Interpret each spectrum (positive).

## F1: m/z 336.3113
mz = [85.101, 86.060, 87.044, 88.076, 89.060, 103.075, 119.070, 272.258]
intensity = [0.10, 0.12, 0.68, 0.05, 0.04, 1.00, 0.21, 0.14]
annotation = ["C6H13+", "", "C4H7O2+", "", "", "C5H11O2+", "C5H11O3+", "C16H34NO2+ (loss of C2H8O2)"]
Interpretation: Ion formula probably C18H42NO4+. (p = 0.55). Eluted at 685 s.

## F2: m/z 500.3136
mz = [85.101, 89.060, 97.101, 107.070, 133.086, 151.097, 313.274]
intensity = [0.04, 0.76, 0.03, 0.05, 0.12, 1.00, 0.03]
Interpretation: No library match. Ranked ion formulas (unconfirmed): C26H47NO6P+ 0.48. By mass alone: 151.097 C6H15O4+, 89.060 C4H9O2+. Eluted at 709 s.

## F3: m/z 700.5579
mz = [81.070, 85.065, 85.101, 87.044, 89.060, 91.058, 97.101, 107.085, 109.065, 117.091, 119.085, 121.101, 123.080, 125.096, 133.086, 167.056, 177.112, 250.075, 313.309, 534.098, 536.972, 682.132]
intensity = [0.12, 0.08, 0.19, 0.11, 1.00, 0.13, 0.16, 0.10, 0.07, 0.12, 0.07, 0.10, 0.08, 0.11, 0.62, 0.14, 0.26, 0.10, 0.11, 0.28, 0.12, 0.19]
annotation = ["C6H9+", "C5H9O+", "C6H13+", "C4H7O2+", "C4H9O2+", "", "C7H13+", "C8H11+", "C7H9O+", "C6H13O2+", "C9H11+", "", "", "C8H13O+", "", "C5H11O6+", "C8H17O4+", "", "", "", "", ""]
Interpretation: Likely formula C36H74O11 ([M+NH4]+, ion C36H78NO11+). Likely class: Organooxygen compounds. This scan alone may not settle the call. (p = 0.91). Eluted at 711 s.
Possible structures for C36H74O11 [M+NH4]+ (probability): CCCCCCCCCCCCCCCCOCCOCCOCCOCCOCCOCCOCCOCCOCCOCCO: 0.45 | not listed: 0.55

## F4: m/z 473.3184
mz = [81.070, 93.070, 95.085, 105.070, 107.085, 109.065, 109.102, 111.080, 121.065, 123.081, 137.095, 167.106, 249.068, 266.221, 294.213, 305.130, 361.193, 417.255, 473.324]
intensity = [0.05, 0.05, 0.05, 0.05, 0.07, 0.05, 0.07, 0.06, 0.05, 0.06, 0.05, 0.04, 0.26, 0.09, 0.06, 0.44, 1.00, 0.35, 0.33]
annotation = ["C6H9+", "C7H9+", "C7H11+", "C8H9+", "C8H11+", "", "C8H13+", "", "", "", "", "", "C13H14O3P+", "", "", "C17H22O3P+ (loss of C12H24)", "C21H30O3P+ (loss of C8H16)", "C25H38O3P+ (loss of C4H8)", ""]
Interpretation: Likely formula C29H45O3P ([M+H]+, ion C29H46O3P+). Likely class: Benzene and substituted derivatives. (p = 0.89). Eluted at 715 s.
Possible structures for C29H45O3P [M+H]+ (probability): CC(C)(C)c1ccc(OP(C)(=O)Oc2ccc(C(C)(C)C)cc2C(C)(C)C)c(C(C)(C)C)c1: 0.25 | bis(2,4-ditert-butylphenyl) methyl phosphite, COP(Oc1ccc(C(C)(C)C)cc1C(C)(C)C)Oc1ccc(C(C)(C)C)cc1C(C)(C)C: 0.14 | Cc1cc(C(C)(C)C)c(OP(O)Oc2ccc(C(C)(C)C)cc2C(C)(C)C)c(C(C)(C)C)c1: 0.11 | not listed: 0.50

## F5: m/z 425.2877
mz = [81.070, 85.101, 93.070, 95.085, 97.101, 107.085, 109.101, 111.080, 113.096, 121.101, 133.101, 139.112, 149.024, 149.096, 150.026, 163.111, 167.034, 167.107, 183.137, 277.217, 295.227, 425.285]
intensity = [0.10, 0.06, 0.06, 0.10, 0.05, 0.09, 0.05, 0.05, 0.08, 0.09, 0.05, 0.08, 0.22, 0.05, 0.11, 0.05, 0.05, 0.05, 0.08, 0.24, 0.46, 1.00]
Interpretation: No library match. Formula: undetermined. By mass alone: 167.107 C10H15O2+, 163.111 C11H15O+, 139.112 C9H15O+, 113.096 C7H13O+, 109.101 C8H13+, 107.085 C8H11+, 97.101 C7H13+, 95.085 C7H11+, 93.070 C7H9+, 85.101 C6H13+, 81.070 C6H9+. Eluted at 670 s.

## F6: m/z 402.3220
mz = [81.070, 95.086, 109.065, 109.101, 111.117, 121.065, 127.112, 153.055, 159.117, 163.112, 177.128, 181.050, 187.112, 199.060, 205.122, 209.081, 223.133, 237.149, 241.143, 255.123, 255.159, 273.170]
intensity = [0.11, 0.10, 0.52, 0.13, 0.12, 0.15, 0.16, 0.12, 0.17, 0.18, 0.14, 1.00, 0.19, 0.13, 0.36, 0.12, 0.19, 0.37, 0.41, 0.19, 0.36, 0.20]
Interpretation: Ion formula probably C22H44NO5+. Eluted at 662 s.

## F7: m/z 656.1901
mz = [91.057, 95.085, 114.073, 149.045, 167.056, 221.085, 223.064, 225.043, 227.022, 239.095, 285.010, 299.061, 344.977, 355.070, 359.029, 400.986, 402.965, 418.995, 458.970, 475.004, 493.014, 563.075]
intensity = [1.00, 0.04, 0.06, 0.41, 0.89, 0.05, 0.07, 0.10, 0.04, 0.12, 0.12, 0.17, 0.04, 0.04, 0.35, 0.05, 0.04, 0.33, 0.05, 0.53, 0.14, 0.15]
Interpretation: Likely siloxane background ion. (p = 0.95). Eluted at 707 s.

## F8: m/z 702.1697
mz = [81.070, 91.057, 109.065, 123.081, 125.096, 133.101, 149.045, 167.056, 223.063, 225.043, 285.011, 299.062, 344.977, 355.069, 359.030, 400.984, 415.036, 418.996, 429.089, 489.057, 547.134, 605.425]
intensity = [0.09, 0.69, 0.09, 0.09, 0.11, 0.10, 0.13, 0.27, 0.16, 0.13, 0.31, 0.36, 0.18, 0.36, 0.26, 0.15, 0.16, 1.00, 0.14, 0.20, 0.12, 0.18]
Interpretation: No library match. Formula: undetermined. By mass alone: 167.056 C6H7N4O2+, 125.096 C8H13O+, 109.065 C7H9O+, 81.070 C6H9+. Eluted at 695 s.

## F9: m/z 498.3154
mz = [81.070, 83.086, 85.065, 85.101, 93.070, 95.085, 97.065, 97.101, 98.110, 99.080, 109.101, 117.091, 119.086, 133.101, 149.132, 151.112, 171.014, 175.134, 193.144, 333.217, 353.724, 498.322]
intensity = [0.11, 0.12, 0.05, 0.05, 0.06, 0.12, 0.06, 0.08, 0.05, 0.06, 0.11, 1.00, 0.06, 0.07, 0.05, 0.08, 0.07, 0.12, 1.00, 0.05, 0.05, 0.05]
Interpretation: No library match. Formula: undetermined. By mass alone: 151.112 C10H15O+, 149.132 C11H17+, 119.086 C9H11+, 117.091 C6H13O2+, 109.101 C8H13+, 99.080 C6H11O+, 97.101 C7H13+, 97.065 C6H9O+, 95.085 C7H11+, 93.070 C7H9+, 85.101 C6H13+, 83.086 C6H11+, 81.070 C6H9+. Eluted at 722 s.

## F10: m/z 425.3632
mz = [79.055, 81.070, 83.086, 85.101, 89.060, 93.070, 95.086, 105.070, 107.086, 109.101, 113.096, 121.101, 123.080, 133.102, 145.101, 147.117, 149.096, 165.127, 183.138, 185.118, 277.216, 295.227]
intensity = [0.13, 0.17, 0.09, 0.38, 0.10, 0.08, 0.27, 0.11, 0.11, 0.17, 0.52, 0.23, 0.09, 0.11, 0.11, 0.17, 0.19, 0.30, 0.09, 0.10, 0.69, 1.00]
annotation = ["C6H7+", "C6H9+", "C6H11+", "C6H13+", "", "C7H9+", "C7H11+", "C8H9+", "C8H11+", "C8H13+", "C7H13O+", "", "", "", "C11H13+", "C11H15+", "", "C11H17O+", "C11H19O2+", "C10H17O3+", "", "C18H31O3+ (loss of C8H18O)"]
Interpretation: Ion formula probably C26H49O4+. This spectrum alone may not be enough to confirm it. (p = 0.78). Eluted at 690 s.

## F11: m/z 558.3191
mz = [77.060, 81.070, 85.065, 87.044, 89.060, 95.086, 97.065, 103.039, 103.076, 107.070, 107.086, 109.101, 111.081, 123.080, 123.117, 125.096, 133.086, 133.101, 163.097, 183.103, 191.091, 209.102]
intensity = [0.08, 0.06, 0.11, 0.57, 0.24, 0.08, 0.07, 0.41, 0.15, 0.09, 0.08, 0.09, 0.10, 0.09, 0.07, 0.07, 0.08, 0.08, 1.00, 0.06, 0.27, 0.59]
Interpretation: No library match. Ranked ion formulas (unconfirmed): C28H49NO8P+ 0.47. By mass alone: 163.097 C7H15O4+, 125.096 C8H13O+, 123.117 C9H15+, 111.081 C7H11O+, 109.101 C8H13+, 107.086 C8H11+, 107.070 C4H11O3+, 103.076 C5H11O2+, 103.039 C4H7O3+, 97.065 C6H9O+, 95.086 C7H11+, 89.060 C4H9O2+, 87.044 C4H7O2+, 85.065 C5H9O+, 81.070 C6H9+, 77.060 C3H9O2+. Eluted at 695 s.

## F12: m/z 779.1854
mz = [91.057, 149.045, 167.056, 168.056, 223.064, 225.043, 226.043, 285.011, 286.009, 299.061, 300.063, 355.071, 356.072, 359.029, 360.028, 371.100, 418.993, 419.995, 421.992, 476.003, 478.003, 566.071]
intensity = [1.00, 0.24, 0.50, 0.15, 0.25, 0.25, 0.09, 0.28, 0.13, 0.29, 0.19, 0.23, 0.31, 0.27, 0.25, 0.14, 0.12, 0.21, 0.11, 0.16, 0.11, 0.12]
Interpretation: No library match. Formula: undetermined. By mass alone: 168.056 C10H6N3+, 149.045 C5H9O5+. Eluted at 720 s.

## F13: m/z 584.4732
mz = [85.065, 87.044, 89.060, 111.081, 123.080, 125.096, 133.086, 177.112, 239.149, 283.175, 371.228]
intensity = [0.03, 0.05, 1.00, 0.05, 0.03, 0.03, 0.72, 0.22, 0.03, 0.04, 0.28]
annotation = ["", "C4H7O2+", "C4H9O2+", "C7H11O+", "", "", "", "C8H17O4+", "", "C12H27O7+", "C16H35O9+"]
Interpretation: Tentatively CCCCCCCCCCCCCCOCCOCCOCCOCCOCCOCCOCCOCCO or a related isomer (C30H62O9, [M+NH4]+). Likely class: Organooxygen compounds. (p = 0.58). Eluted at 675 s.
Possible structures for C30H62O9 [M+NH4]+ (probability): CCCCCCCCCCCCCCOCCOCCOCCOCCOCCOCCOCCOCCO: 0.58 | not listed: 0.42

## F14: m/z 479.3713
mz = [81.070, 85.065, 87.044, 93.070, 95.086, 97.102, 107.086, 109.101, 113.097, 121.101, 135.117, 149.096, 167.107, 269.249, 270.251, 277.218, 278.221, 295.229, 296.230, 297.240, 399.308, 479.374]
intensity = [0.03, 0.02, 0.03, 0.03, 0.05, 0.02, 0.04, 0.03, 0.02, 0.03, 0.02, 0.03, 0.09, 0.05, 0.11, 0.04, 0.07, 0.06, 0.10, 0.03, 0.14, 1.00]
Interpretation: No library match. Formula: undetermined. By mass alone: 167.107 C10H15O2+, 135.117 C10H15+, 109.101 C8H13+, 107.086 C8H11+, 97.102 C7H13+, 95.086 C7H11+, 93.070 C7H9+, 87.044 C4H7O2+, 85.065 C5H9O+, 81.070 C6H9+. Eluted at 710 s.

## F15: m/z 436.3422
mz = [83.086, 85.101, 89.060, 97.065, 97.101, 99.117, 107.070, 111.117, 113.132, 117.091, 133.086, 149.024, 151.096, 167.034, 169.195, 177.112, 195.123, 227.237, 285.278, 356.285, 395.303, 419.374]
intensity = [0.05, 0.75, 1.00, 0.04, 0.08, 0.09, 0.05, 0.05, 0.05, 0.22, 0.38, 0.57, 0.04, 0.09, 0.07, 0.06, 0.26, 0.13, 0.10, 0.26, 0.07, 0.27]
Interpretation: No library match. Formula: undetermined. By mass alone: 169.195 C12H25+, 117.091 C6H13O2+, 111.117 C8H15+, 99.117 C7H15+, 97.101 C7H13+, 89.060 C4H9O2+, 85.101 C6H13+. Eluted at 714 s.

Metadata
Source given for the study: environmental samples
Mass spectrometer: Q Exactive
Preparation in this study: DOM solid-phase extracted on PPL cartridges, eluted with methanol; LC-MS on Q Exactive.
Extract: PPL solid-phase extraction, methanol
Material: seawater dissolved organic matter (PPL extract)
Setting: water depth 2 m
Title: DOM - Patagonia Fjord
Keywords: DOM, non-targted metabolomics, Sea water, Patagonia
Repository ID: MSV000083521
